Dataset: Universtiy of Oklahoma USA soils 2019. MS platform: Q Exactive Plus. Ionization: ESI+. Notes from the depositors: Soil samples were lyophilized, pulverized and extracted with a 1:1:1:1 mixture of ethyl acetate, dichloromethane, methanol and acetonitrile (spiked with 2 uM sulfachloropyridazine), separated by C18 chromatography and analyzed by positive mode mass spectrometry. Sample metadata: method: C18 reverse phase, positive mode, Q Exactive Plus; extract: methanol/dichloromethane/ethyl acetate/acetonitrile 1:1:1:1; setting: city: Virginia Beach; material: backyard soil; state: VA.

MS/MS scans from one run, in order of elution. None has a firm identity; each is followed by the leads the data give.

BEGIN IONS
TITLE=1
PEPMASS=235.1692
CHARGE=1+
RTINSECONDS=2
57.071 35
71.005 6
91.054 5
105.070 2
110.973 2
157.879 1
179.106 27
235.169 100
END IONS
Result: Tentatively 3,5-Ditert-butyl-4-hydroxybenzaldehyde, CC(C)(C)c1cc(C=O)cc(C(C)(C)C)c1O or a related isomer (C15H22O2, [M+H]+).
Fragment ions: 57.071 C4H9+; 91.054 C7H7+; 105.070 C8H9+; 179.106 C11H15O2+; 235.169 precursor
Ranked candidates for C15H22O2 [M+H]+: 3,5-Ditert-butyl-4-hydroxybenzaldehyde, CC(C)(C)c1cc(C=O)cc(C(C)(C)C)c1O 0.43; 3,5-Di-tert-butylsalicylaldehyde, CC(C)(C)c1cc(C=O)c(O)c(C(C)(C)C)c1 0.06; something else 0.51

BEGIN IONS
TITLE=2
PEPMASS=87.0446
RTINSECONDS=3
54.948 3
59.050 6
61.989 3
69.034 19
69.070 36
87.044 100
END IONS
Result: The ion is C4H7O2+. This scan alone may not settle the call.

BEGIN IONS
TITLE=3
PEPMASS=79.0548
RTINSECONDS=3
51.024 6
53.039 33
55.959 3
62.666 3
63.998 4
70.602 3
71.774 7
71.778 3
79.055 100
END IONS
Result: Ion C6H7+, likely [M+H-H2O]+ of C6H8O; structure open. This scan alone may not settle the call.
Fragment ions: 51.024 C4H3+; 53.039 C4H5+; 79.055 precursor
Ranked candidates for C6H8O [M+H-H2O]+: 2,5-Dimethylfuran, Cc1ccc(C)o1 0.26; something else 0.74
